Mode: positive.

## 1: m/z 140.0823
56.050:8[C3H6N+] 57.045:4[C2H5N2+] 58.029:9[C2H4NO+] 58.066:6[C3H8N+] 59.061:5[C2H7N2+] 68.050:3 70.065:5[C4H8N+] 71.061:7[C3H7N2+] 72.081:5[C4H10N+] 81.045:6[C4H5N2+] 82.065:5[C5H8N+] 83.061:4 95.061:18[C5H7N2+] 97.076:11[C5H9N2+] 98.071:100[C4H8N3+] 98.097:3 99.055:15[C4H7N2O+] 99.075:4 99.092:8 100.051:9[C3H6N3O+] 100.087:3 111.092:3 112.087:3 116.972:5 122.072:43[C6H8N3+] 123.075:3 123.092:7 140.082:36[C6H10N3O+ (precursor)]
Identity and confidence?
Ion C6H10N3O+, likely [M+H]+ of C6H9N3O; structure open. Observed at 446 s.

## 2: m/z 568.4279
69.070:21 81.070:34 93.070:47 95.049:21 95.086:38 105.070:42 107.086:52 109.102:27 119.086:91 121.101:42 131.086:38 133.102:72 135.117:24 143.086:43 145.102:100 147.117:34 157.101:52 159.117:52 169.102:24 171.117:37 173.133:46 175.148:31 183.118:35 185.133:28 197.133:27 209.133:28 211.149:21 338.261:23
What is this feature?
Tentative formulas, best first: C36H59NO2P+, score 0.14. Low-mass fragments fit 173.133 C13H17+, 171.117 C13H15+, 169.102 C13H13+, 159.117 C12H15+, 157.101 C12H13+, 147.117 C11H15+, 145.102 C11H13+, 143.086 C11H11+, 135.117 C10H15+, 133.102 C10H13+, 131.086 C10H11+, 121.101 C9H13+, 119.086 C9H11+, 109.102 C8H13+, 107.086 C8H11+, 105.070 C8H9+, 95.086 C7H11+, 95.049 C6H7O+, 93.070 C7H9+, 81.070 C6H9+, 69.070 C5H9+. Observed at 448 s.

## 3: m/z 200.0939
66.034:30[C4H4N+] 67.029:5[C3H3N2+] 79.029:13[C4H3N2+] 81.045:5[C4H5N2+] 90.977:8 91.890:5 93.045:12[C5H5N2+] 95.060:5[C5H7N2+] 109.040:16 118.040:58[C6H4N3+] 119.044:4 119.061:6[C7H7N2+] 120.056:26[C6H6N3+] 121.064:5 122.072:7[C6H8N3+] 128.144:11 132.056:14[C7H6N3+] 133.064:20[C7H7N3+•] 134.072:7[C7H8N3+] 136.051:30 158.154:6 159.067:67[C8H7N4+] 160.075:58[C8H8N4+•] 161.082:100[C8H9N4+] 162.090:6 173.083:7[C9H9N4+] 179.093:12 200.094:45[C10H10N5+ (precursor)]
Annotation?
Ion formula probably C10H10N5+. This spectrum alone may not be enough to confirm it. Observed at 452 s.

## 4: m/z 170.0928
56.050:14[C3H6N+] 59.061:56[C2H7N2+] 70.065:19[C4H8N+] 72.045:12[C3H6NO+] 72.081:23[C4H10N+] 83.061:56[C4H7N2+] 84.081:18[C5H10N+] 85.076:21[C4H9N2+] 89.071:13[C3H9N2O+] 97.076:19[C5H9N2+] 98.071:27[C4H8N3+] 99.092:16[C5H11N2+] 100.112:33 109.065:14 110.071:23[C5H8N3+] 111.044:12[C6H7O2+] 111.056:12[C5H7N2O+] 111.092:100[C6H11N2+] 112.087:18[C5H10N3+] 112.095:12 113.107:39 124.087:70[C6H10N3+] 125.071:12[C6H9N2O+] 126.103:23[C6H12N3+] 128.082:13[C5H10N3O+] 152.118:16 154.134:34 170.093:12[C7H12N3O2+ (precursor)]
What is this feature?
Ion C7H12N3O2+, likely [M+H]+ of C7H11N3O2; structure open. Observed at 452 s.
Possible structures (probability): 1-Methyl-L-histidine, Cn1cnc(CC(N)C(=O)O)c1 as [M+H]+ 0.06 | 3-methylhistidine, C[n+]1c[nH]cc1CC(N)C(=O)O as [M+H]+ 0.06 | 2-(1H-imidazol-5-ylmethylamino)propanoic acid, CC(NCc1cnc[nH]1)C(=O)O as [M+H]+ 0.04 | none of these 0.84

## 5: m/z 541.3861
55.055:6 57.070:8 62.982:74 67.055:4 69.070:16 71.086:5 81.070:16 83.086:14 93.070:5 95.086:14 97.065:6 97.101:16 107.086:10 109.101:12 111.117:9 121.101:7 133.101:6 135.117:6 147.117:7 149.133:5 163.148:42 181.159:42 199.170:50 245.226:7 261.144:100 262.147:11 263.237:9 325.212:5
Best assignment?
Low-mass fragments fit 163.148 C12H19+, 147.117 C11H15+, 135.117 C10H15+, 133.101 C10H13+, 121.101 C9H13+, 111.117 C8H15+, 109.101 C8H13+, 107.086 C8H11+, 97.101 C7H13+, 97.065 C6H9O+, 95.086 C7H11+, 83.086 C6H11+, 81.070 C6H9+, 69.070 C5H9+, 57.070 C4H9+, 55.055 C4H7+. Observed at 444 s.

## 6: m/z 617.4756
59.050:7[C3H7O+] 89.060:5 95.086:3 133.086:2 337.235:29[C18H34NaO4+] 338.239:5 339.229:3 339.251:100[C18H36NaO4+] 340.254:23 617.475:30[C36H66NaO6+ (precursor)]
Best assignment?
Ion C36H66NaO6+, likely [M+Na]+ of C36H66O6; structure open. Observed at 445 s.

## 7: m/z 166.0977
56.050:5[C3H6N+] 59.061:9[C2H7N2+] 68.050:4 70.065:5[C4H8N+] 81.045:3 82.065:3 83.061:13[C4H7N2+] 84.081:4[C5H10N+] 85.076:5[C4H9N2+] 97.076:5[C5H9N2+] 98.071:4[C4H8N3+] 107.061:9[C6H7N2+] 109.076:14[C6H9N2+] 111.092:6[C6H11N2+] 112.087:3 120.081:3 122.072:10[C6H8N3+] 123.079:4 123.092:4 124.087:79[C6H10N3+] 125.083:100 126.103:5 138.103:3 148.087:11[C8H10N3+] 149.071:2 149.083:2 150.103:14 166.098:25[C8H12N3O+ (precursor)]
What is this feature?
Ion C8H12N3O+, likely [M+H]+ of C8H11N3O; structure open. A better scan would help confirm this. Observed at 436 s.
Possible structures for C8H11N3O [M+H]+ (probability): N-(2,5-dimethylpyrimidin-4-yl)acetamide, CC(=O)Nc1nc(C)ncc1C (in silico) 0.08 | CC(=O)Nc1cnc(C)nc1C (in silico) 0.04 | CC(=O)Nc1nc(C)cnc1C (in silico) 0.03 | none of these 0.85

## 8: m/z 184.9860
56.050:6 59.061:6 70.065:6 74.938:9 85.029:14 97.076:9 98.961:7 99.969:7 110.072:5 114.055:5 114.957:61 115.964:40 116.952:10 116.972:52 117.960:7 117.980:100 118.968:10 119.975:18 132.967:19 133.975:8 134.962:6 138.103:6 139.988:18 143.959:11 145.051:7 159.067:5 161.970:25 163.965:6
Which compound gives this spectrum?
Likely inorganic or metal-containing ion. A better scan would help confirm this. Observed at 456 s.

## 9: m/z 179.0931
56.050:3 68.050:6[C4H6N+] 69.045:3 70.065:4[C4H8N+] 81.045:4 83.061:3 95.060:26[C5H7N2+] 96.056:6[C4H6N3+] 97.076:9[C5H9N2+] 110.072:9[C5H8N3+] 111.092:5[C6H11N2+] 112.087:5[C5H10N3+] 116.972:3 120.056:6[C6H6N3+] 121.076:3 122.072:6[C6H8N3+] 124.087:3 134.072:2 136.087:9[C7H10N3+] 137.083:100[C6H9N4+] 138.067:4[C6H8N3O+] 138.086:8 138.103:11 139.098:10 139.988:3 161.082:6[C8H9N4+] 162.103:5 179.093:20[C8H11N4O+ (precursor)]
What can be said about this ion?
Ion C8H11N4O+, likely [M+H]+ of C8H10N4O; structure open. Observed at 449 s.

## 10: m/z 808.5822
57.070:4[C4H9+] 59.050:7[C3H7O+] 66.044:4 67.055:5[C5H7+] 81.070:10[C6H9+] 85.101:6[C6H13+] 86.097:53[C5H12N+] 91.889:11 95.086:7[C7H11+] 97.101:5[C7H13+] 102.093:4 146.982:100[C2H5NaO4P+] 184.074:5 208.870:4 261.932:4 278.294:4 294.094:4 307.718:4 315.786:4 397.312:4[C27H41O2+] 513.881:4 566.446:4 625.515:8
Identity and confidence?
Ion C44H84NNaO8P+, likely [M+Na]+ of C44H84NO8P; structure open. Observed at 441 s.

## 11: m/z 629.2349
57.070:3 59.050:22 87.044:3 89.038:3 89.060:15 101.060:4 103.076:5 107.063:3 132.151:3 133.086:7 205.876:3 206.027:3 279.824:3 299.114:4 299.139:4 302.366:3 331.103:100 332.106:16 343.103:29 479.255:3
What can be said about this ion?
Tentative formulas, best first: C31H37N2O12+, score 0.27. Low-mass fragments fit 133.086 C6H13O3+, 89.060 C4H9O2+, 59.050 C3H7O+. Possible markers: 89.060 (polyethylene glycol unit). Observed at 442 s.

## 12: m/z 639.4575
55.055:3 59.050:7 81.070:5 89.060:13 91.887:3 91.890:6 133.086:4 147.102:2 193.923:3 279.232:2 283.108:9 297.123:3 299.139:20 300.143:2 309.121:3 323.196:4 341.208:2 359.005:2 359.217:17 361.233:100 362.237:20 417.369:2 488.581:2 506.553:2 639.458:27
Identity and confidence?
Low-mass fragments fit 89.060 C4H9O2+, 81.070 C6H9+, 59.050 C3H7O+. Observed at 441 s.

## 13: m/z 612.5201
55.055:21[C4H7+] 57.070:22[C4H9+] 67.055:45[C5H7+] 69.070:53[C5H9+] 71.086:19[C5H11+] 81.070:100[C6H9+] 83.086:52[C6H11+] 93.070:29[C7H9+] 95.086:83[C7H11+] 97.065:19[C6H9O+] 97.101:55[C7H13+] 107.086:32[C8H11+] 109.101:50[C8H13+] 111.117:28[C8H15+] 119.086:20[C9H11+] 121.101:64[C9H13+] 123.117:32[C9H15+] 133.102:24[C10H13+] 135.117:25[C10H15+] 137.133:20[C10H17+] 139.112:51[C9H15O+] 147.117:21[C11H15+] 149.133:19[C11H17+] 203.129:25[C10H19O4+] 279.232:46[C18H31O2+] 391.357:18[C26H47O2+] 405.373:26[C27H49O2+] 435.347:19
Annotation?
Likely the lipid FA 36:3;O4 (C36H66O6, [M+NH4]+). Observed at 447 s.

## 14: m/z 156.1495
56.050:12[C3H6N+] 58.066:13[C3H8N+] 59.061:13[C2H7N2+] 69.045:38[C3H5N2+] 69.070:7[C5H9+] 70.065:28[C4H8N+] 71.061:7[C3H7N2+] 72.081:23[C4H10N+] 85.076:21[C4H9N2+] 86.060:10 86.097:10[C5H12N+] 87.055:42 87.092:16[C4H11N2+] 97.065:7 97.076:32[C5H9N2+] 98.097:19[C6H12N+] 99.092:8[C5H11N2+] 110.071:100 111.092:35[C6H11N2+] 112.087:19[C5H10N3+] 112.112:24[C7H14N+] 113.108:15[C6H13N2+] 114.066:7 114.103:28[C5H12N3+] 138.103:13 139.123:14[C8H15N2+] 140.118:17[C7H14N3+] 156.150:13[C8H18N3+ (precursor)]
Identity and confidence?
Ion C8H18N3+, likely [M+H]+ of C8H17N3; structure open. Observed at 455 s.

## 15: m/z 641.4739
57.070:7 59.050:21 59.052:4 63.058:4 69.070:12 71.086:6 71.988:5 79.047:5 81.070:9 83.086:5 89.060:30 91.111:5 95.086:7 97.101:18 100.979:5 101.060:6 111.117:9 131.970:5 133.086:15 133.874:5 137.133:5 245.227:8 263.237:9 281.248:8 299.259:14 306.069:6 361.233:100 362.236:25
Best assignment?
Low-mass fragments fit 133.086 C6H13O3+, 111.117 C8H15+, 101.060 C5H9O2+, 97.101 C7H13+, 95.086 C7H11+, 89.060 C4H9O2+, 83.086 C6H11+, 81.070 C6H9+, 71.086 C5H11+, 69.070 C5H9+, 59.050 C3H7O+, 57.070 C4H9+. Possible markers: 89.060 (polyethylene glycol unit). Observed at 455 s.

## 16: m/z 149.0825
66.034:5[C4H4N+] 67.029:100[C3H3N2+] 68.033:4 68.050:3 81.045:2 107.061:12[C6H7N2+] 108.056:5[C5H6N3+] 108.068:12[C6H8N2+•] 109.064:3 109.076:9[C6H9N2+] 110.072:2 110.084:2 111.079:2 122.072:6[C6H8N3+] 149.083:16[C7H9N4+ (precursor)]
Which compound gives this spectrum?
Ion C7H9N4+, likely [M+H]+ of C7H8N4; structure open. Observed at 443 s.
Possible structures for C7H8N4 [M+H]+ (probability): (2,6-dimethylpyrimidin-4-yl)cyanamide, Cc1cc(NC#N)nc(C)n1 0.23 | (4,6-Dimethylpyrimidin-2-yl)cyanamide, Cc1cc(C)nc(NC#N)n1 0.14 | 5,7-dimethyl-[1,2,4]triazolo[1,5-a]pyrimidine, Cc1cc(C)n2ncnc2n1 0.10 | none of these 0.53

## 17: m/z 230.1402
95.060:3[C5H7N2+] 101.060:2 106.040:3[C5H4N3+] 107.061:3[C6H7N2+] 110.072:2[C5H8N3+] 111.872:2 112.087:3[C5H10N3+] 121.102:3[C9H13+] 121.973:3 122.072:5[C6H8N3+] 123.081:3 124.087:4[C6H10N3+] 136.087:4[C7H10N3+] 137.096:5 147.067:6[C7H7N4+] 148.087:10[C8H10N3+] 149.082:7[C7H9N4+] 163.098:4[C8H11N4+] 184.889:3 187.098:4[C10H11N4+] 188.093:6[C9H10N5+] 188.106:6[C10H12N4+•] 189.114:9[C10H13N4+] 190.098:3 190.109:4[C9H12N5+] 195.139:7 204.125:2[C10H14N5+] 230.140:100[C12H16N5+ (precursor)]
Which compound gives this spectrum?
Ion formula probably C12H16N5+. Observed at 439 s.

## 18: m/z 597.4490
57.070:11[C4H9+] 67.055:7[C5H7+] 69.070:15[C5H9+] 81.070:25[C6H9+] 83.086:22[C6H11+] 93.070:6[C7H9+] 95.086:13[C7H11+] 97.101:19[C7H13+] 109.101:6[C8H13+] 111.117:7[C8H15+] 121.102:8[C9H13+] 123.117:8[C9H15+] 133.102:6[C10H13+] 135.117:7[C10H15+] 139.112:6[C9H15O+] 149.133:7[C11H17+] 245.227:13[C18H29+] 263.238:12[C18H31O+] 282.697:6 299.259:7[C18H35O3+] 301.214:20[C18H30NaO2+] 310.268:6 319.224:68[C18H32NaO3+] 320.229:6 426.511:6 550.223:5 563.603:6 597.449:100[C36H62NaO5+ (precursor)]
Annotation?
Ion formula probably C36H62NaO5+. This ion alone may not settle the call. Observed at 456 s.

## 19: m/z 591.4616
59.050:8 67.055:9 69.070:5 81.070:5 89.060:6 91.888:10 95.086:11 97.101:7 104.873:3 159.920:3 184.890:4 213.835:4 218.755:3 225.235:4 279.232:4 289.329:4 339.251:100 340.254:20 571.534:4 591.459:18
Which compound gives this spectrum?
Low-mass fragments fit 97.101 C7H13+, 95.086 C7H11+, 89.060 C4H9O2+, 67.055 C5H7+, 59.050 C3H7O+. Observed at 436 s.

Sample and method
Organism: Homo sapiens
MS platform: Q Exactive
Study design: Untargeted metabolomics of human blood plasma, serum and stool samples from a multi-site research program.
Project: U19 BEAM-Wake Forest Metabolomic Samples
